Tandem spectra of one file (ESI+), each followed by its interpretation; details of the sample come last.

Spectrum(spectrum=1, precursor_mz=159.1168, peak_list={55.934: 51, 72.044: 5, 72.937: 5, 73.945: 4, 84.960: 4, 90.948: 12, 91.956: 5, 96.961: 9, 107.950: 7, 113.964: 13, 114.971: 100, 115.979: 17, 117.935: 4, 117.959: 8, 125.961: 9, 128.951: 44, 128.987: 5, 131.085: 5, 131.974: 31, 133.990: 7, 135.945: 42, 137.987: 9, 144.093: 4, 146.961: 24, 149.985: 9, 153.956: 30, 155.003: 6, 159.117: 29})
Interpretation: Composition C12H15+; not identified further. This ion alone may not settle the call. Some main peaks are unassigned, so the spectrum may be mixed. Eluted at 879 s.

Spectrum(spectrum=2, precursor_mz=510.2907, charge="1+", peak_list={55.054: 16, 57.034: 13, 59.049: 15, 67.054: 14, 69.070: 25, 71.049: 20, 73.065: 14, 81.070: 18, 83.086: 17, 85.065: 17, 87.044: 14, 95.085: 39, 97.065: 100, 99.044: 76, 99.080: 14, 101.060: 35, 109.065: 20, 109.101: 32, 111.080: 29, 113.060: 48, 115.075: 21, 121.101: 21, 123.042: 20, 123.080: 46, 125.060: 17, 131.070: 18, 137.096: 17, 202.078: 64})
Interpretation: Low-mass fragments fit 137.096 C9H13O+, 131.070 C6H11O3+, 125.060 C7H9O2+, 115.075 C6H11O2+, 113.060 C6H9O2+, 111.080 C7H11O+, 109.101 C8H13+, 109.065 C7H9O+, 101.060 C5H9O2+, 99.080 C6H11O+, 99.044 C5H7O2+, 97.065 C6H9O+, 95.085 C7H11+, 87.044 C4H7O2+, 85.065 C5H9O+, 83.086 C6H11+, 81.070 C6H9+, 73.065 C4H9O+, 71.049 C4H7O+, 69.070 C5H9+, 67.054 C5H7+, 59.049 C3H7O+, 57.034 C3H5O+, 55.054 C4H7+. Eluted at 837 s.

Spectrum(spectrum=3, precursor_mz=309.1671, charge="1+", peak_list={59.049: (11, "C3H7O+"), 83.085: (4, "C6H11+"), 95.085: (6, "C7H11+"), 97.065: (6, "C6H9O+"), 107.085: (4, "C8H11+"), 109.065: (4, "C7H9O+"), 109.101: (9, "C8H13+"), 111.080: (4, "C7H11O+"), 113.060: (4, "C6H9O2+"), 115.075: (4, "C6H11O2+"), 121.101: 7, 123.042: (13, "C5H8NaO2+"), 123.080: 23, 123.117: (4, "C9H15+"), 137.057: (4, "C6H10NaO2+"), 137.096: (4, "C9H13O+"), 163.073: (5, "C8H12NaO2+"), 179.068: (8, "C8H12NaO3+"), 181.083: (4, "C8H14NaO3+"), 193.083: (6, "C9H14NaO3+"), 195.099: (6, "C9H16NaO3+"), 202.078: 13, 221.115: (5, "C11H18NaO3+ (C4H8O2 lost)"), 237.110: (18, "C11H18NaO4+ (C4H8O lost)"), 251.089: (8, "C11H16NaO5+ (C4H10 lost)"), 251.125: (32, "C12H20NaO4+ (C3H6O lost)"), 291.157: (4, "C15H24NaO4+ (H2O lost)"), 309.167: (100, "C15H26NaO5+ (precursor)")})
Interpretation: Best ion formula, uncertain: C15H26NaO5+. Eluted at 853 s.

Spectrum(spectrum=4, precursor_mz=488.2703, charge="1+", peak_list={55.054: (17, "C4H7+"), 57.034: (27, "C3H5O+"), 59.049: (24, "C3H7O+"), 67.054: (18, "C5H7+"), 69.070: (31, "C5H9+"), 71.049: (30, "C4H7O+"), 83.086: (23, "C6H11+"), 85.065: (20, "C5H9O+"), 93.070: (19, "C7H9+"), 95.085: (39, "C7H11+"), 97.065: (98, "C6H9O+"), 99.044: (100, "C5H7O2+"), 99.080: (22, "C6H11O+"), 101.060: (32, "C5H9O2+"), 107.085: (18, "C8H11+"), 109.065: (25, "C7H9O+"), 109.101: (40, "C8H13+"), 111.044: (17, "C6H7O2+"), 111.080: (34, "C7H11O+"), 113.060: (68, "C6H9O2+"), 115.075: (24, "C6H11O2+"), 121.101: 28, 123.042: 27, 123.080: 60, 123.117: (25, "C9H15+"), 125.096: (17, "C8H13O+"), 137.096: (19, "C9H13O+"), 202.078: 67})
Interpretation: C20H42NO12+; most likely C20H38O12 as [M+NH4]+. No structure assigned. Eluted at 785 s.

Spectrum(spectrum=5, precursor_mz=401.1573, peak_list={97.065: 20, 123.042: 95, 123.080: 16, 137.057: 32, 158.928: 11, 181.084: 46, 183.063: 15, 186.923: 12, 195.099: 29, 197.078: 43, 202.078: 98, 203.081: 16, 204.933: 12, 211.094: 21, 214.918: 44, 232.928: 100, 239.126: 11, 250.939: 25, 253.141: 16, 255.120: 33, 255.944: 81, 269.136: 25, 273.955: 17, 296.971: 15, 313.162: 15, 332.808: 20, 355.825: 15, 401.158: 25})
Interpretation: Low-mass fragments fit 97.065 C6H9O+. Eluted at 851 s.

Spectrum(spectrum=6, precursor_mz=318.1911, charge="1+", peak_list={57.034: (10, "C3H5O+"), 59.049: (10, "C3H7O+"), 69.070: (14, "C5H9+"), 83.086: (10, "C6H11+"), 95.049: (11, "C6H7O+"), 95.085: (31, "C7H11+"), 97.065: (98, "C6H9O+"), 99.044: (100, "C5H7O2+"), 99.080: (18, "C6H11O+"), 101.060: (54, "C5H9O2+"), 107.085: (10, "C8H11+"), 109.065: (25, "C7H9O+"), 109.101: (19, "C8H13+"), 111.044: (25, "C6H7O2+"), 111.080: (20, "C7H11O+"), 113.060: (48, "C6H9O2+"), 115.075: (39, "C6H11O2+"), 121.101: 13, 123.080: 38, 125.060: (15, "C7H9O2+"), 125.096: (10, "C8H13O+"), 127.075: (15, "C7H11O2+"), 137.096: (19, "C9H13O+"), 155.107: (11, "C9H15O2+"), 157.086: (27, "C8H13O3+"), 165.091: (11, "C10H13O2+"), 169.086: (23, "C9H13O3+"), 202.078: 26})
Interpretation: C15H28NO6+; most likely C15H24O6 as [M+NH4]+. No structure assigned. Eluted at 836 s.

Spectrum(spectrum=7, precursor_mz=209.1172, charge="1+", peak_list={93.070: (27, "C7H9+"), 95.086: (15, "C7H11+"), 107.086: (36, "C8H11+"), 109.065: (21, "C7H9O+"), 109.101: (14, "C8H13+"), 111.044: (14, "C6H7O2+ (C6H10O lost)"), 113.060: (15, "C6H9O2+ (C6H8O lost)"), 121.065: (15, "C8H9O+ (C4H8O2 lost)"), 121.101: 30, 123.080: 24, 135.080: (33, "C9H11O+ (C3H6O2 lost)"), 135.117: (32, "C10H15+ (C2H2O3 lost)"), 139.112: (16, "C9H15O+ (C3H2O2 lost)"), 145.101: (17, "C11H13+ (CH2O2 + H2O lost)"), 149.060: (15, "C9H9O2+ (C3H8O lost)"), 149.096: (43, "C10H13O+ (C2H4O2 lost)"), 149.132: 16, 151.075: (30, "C9H11O2+ (C3H6O lost)"), 157.993: 26, 163.075: (19, "C10H11O2+ (C2H6O lost)"), 163.112: (34, "C11H15O+ (CH2O2 lost)"), 167.107: (24, "C10H15O2+ (C2H2O lost)"), 167.977: 37, 185.988: 49, 191.107: (29, "C12H15O2+ (H2O lost)"), 191.143: 16, 202.078: 100, 209.117: (64, "C12H17O3+ (precursor)")})
Interpretation: Composition C12H17O3+; not identified further. Eluted at 992 s.

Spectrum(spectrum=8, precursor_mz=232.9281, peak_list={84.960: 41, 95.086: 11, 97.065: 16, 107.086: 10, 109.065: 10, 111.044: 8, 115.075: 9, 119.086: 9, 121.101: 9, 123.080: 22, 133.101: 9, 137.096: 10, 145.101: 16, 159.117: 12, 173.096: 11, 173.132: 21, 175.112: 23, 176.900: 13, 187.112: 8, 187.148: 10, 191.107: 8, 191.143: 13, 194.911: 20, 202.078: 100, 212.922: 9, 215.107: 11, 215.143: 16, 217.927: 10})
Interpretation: Not annotated. Eluted at 855 s.

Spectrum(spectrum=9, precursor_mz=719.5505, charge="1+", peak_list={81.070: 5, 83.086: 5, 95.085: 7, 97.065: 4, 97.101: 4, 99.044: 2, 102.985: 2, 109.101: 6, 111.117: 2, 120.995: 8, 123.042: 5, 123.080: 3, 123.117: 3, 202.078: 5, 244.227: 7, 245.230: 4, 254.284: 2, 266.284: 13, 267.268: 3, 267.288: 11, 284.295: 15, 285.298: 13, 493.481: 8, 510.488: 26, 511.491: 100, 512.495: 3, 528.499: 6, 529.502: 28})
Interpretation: Low-mass fragments fit 109.101 C8H13+, 95.085 C7H11+, 81.070 C6H9+. Eluted at 809 s.

Spectrum(spectrum=10, precursor_mz=352.3210, charge="1+", peak_list={55.054: (15, "C4H7+"), 57.070: (20, "C4H9+"), 67.054: (42, "C5H7+"), 69.070: (30, "C5H9+"), 81.070: (79, "C6H9+"), 83.086: (29, "C6H11+"), 93.070: (12, "C7H9+"), 95.085: (100, "C7H11+"), 97.065: (53, "C6H9O+"), 97.101: (20, "C7H13+"), 99.044: (19, "C5H7O2+"), 101.060: (38, "C5H9O2+"), 107.085: (14, "C8H11+"), 109.065: (14, "C7H9O+"), 109.101: (55, "C8H13+"), 111.080: (13, "C7H11O+"), 113.060: (19, "C6H9O2+"), 115.075: (15, "C6H11O2+"), 121.101: 18, 123.080: 24, 123.117: (29, "C9H15+"), 131.070: 26, 135.117: (14, "C10H15+"), 142.159: 18, 202.078: 37, 317.284: (16, "C22H37O+ (H2O + NH3 lost)"), 335.295: (82, "C22H39O2+ (NH3 lost)"), 352.321: (22, "C22H42NO2+ (precursor)")})
Interpretation: C22H42NO2+; most likely C22H38O2 as [M+NH4]+. No structure assigned. Likely class: Fatty Acyls. Eluted at 825 s.

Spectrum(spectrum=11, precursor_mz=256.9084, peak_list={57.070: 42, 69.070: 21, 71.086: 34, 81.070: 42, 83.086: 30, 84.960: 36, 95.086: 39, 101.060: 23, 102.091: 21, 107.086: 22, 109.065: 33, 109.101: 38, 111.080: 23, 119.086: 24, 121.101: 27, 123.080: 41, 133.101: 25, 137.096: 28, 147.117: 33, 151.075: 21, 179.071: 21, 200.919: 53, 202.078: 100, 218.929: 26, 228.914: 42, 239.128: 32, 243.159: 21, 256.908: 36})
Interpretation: Neutral losses: CO to 228.914. Eluted at 990 s.

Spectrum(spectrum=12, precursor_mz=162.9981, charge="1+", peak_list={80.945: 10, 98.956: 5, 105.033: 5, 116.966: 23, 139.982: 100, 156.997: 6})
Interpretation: Reads as inorganic or metal-containing ion. Eluted at 991 s.

Spectrum(spectrum=13, precursor_mz=177.1273, peak_list={43.018: (12, "C2H3O+"), 57.034: (7, "C3H5O+"), 59.049: (8, "C3H7O+"), 69.033: (7, "C4H5O+"), 83.086: (9, "C6H11+ (C6H6O lost)"), 91.054: (11, "C7H7+ (C5H10O lost)"), 93.070: (19, "C7H9+ (C5H8O lost)"), 95.085: (8, "C7H11+ (C5H6O lost)"), 105.070: (14, "C8H9+ (C4H8O lost)"), 107.085: (26, "C8H11+ (C4H6O lost)"), 114.971: 21, 117.070: (13, "C9H9+ (C3H8O lost)"), 119.086: (28, "C9H11+ (C3H6O lost)"), 121.065: (12, "C8H9O+ (C4H8 lost)"), 121.101: 33, 131.086: (31, "C10H11+ (C2H6O lost)"), 133.101: (8, "C10H13+ (C2H4O lost)"), 135.080: (31, "C9H11O+ (C3H6 lost)"), 135.117: (36, "C10H15+ (C2H2O lost)"), 144.093: 9, 149.023: 100, 149.060: 11, 149.096: (42, "C10H13O+ (C2H4 lost)"), 149.133: (7, "C11H17+ (CO lost)"), 159.080: 22, 159.117: (79, "C12H15+ (H2O lost)"), 172.952: 16, 177.127: (96, "C12H17O+ (precursor)")})
Interpretation: Composition C12H17O+; not identified further. Eluted at 916 s.

Spectrum(spectrum=14, precursor_mz=177.0910, peak_list={43.018: (13, "C2H3O+"), 59.049: (6, "C3H7O+"), 91.054: (9, "C7H7+ (C4H6O2 lost)"), 93.070: (12, "C7H9+ (C4H4O2 lost)"), 95.085: (9, "C7H11+ (C4H2O2 lost)"), 105.070: (12, "C8H9+ (C3H4O2 lost)"), 107.085: (21, "C8H11+ (C3H2O2 lost)"), 114.971: 17, 117.070: (10, "C9H9+ (C2H4O2 lost)"), 119.085: (29, "C9H11+ (C2H2O2 lost)"), 121.065: (12, "C8H9O+ (C3H4O lost)"), 121.101: 25, 128.951: 6, 131.085: (31, "C10H11+ (CH2O2 lost)"), 133.065: (6, "C9H9O+ (C2H4O lost)"), 133.101: (8, "C10H13+ (CO2 lost)"), 135.080: (27, "C9H11O+ (C2H2O lost)"), 135.117: 31, 135.945: 5, 144.093: 10, 149.023: 93, 149.060: (7, "C9H9O2+ (C2H4 lost)"), 149.096: (35, "C10H13O+ (CO lost)"), 149.132: 5, 159.080: (18, "C11H11O+ (H2O lost)"), 159.117: 67, 172.952: 11, 177.091: (100, "C11H13O2+ (precursor)")})
Interpretation: Composition C11H13O2+; not identified further. Eluted at 908 s.

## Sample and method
Acquired on: Orbitrap Exploris 120
Preparation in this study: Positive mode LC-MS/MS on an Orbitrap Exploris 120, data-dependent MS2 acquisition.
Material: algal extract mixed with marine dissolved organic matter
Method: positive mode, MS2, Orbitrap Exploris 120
Data set: DOM Interlab LCMS Study - Lab 19
